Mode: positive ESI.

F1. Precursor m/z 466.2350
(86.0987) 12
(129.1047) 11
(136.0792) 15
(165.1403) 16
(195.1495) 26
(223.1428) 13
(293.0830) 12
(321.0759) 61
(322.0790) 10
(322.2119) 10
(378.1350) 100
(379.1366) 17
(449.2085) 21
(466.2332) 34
Ranked ion formulas (unconfirmed): C26H32N3O5+, score 0.87. Under C26H32N3O5+: fragments: 449.2085 C26H29N2O5+, 378.1350 C22H20NO5+, 293.0830 C18H13O4+, 195.1495 C11H19N2O+, 165.1403 C10H17N2+. Precursor loses NH3 to 449.2085. Observed at 184 s.

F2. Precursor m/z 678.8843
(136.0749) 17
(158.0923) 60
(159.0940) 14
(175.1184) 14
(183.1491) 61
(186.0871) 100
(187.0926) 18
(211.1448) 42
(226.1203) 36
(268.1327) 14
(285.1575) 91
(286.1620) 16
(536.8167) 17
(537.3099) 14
Fragments with one fitting formula: 158.0923 C6H12N3O2+. Observed at 217 s.

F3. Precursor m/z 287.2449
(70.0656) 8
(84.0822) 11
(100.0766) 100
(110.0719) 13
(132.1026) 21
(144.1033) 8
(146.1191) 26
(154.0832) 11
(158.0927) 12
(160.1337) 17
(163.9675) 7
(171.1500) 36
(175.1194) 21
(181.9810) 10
Ranked ion formulas (unconfirmed): C14H31N4O2+, score 0.24. Fragments with one fitting formula: 158.0927 C6H12N3O2+, 146.1191 C7H16NO2+, 144.1033 C7H14NO2+, 132.1026 C6H14NO2+, 100.0766 C5H10NO+, 70.0656 C4H8N+. Observed at 15 s.

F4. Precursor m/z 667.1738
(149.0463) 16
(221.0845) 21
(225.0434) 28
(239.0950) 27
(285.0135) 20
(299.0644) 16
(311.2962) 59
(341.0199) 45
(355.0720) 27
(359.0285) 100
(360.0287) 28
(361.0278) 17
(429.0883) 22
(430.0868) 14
Reads as siloxane background ion. Confidence 0.95. Observed at 572 s.

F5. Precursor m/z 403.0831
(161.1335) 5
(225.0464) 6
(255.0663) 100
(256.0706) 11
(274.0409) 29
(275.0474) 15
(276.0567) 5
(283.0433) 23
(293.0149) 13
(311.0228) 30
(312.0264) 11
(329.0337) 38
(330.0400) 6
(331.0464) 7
Precursor loses C5H7NO3 to 274.0409. Fragments with one fitting formula: 161.1335 C12H17+. Observed at 242 s.

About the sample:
Organism or sample type: Acinonyx jubatus
Instrument: maXis
Preparation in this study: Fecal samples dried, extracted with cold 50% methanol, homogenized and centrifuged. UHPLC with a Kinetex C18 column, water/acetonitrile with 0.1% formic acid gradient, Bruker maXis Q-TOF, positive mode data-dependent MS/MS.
Material: feces
Extract: 50% methanol
Method: C18 UHPLC, maXis Q-TOF, positive mode
Treatment: beef-only diet
Title: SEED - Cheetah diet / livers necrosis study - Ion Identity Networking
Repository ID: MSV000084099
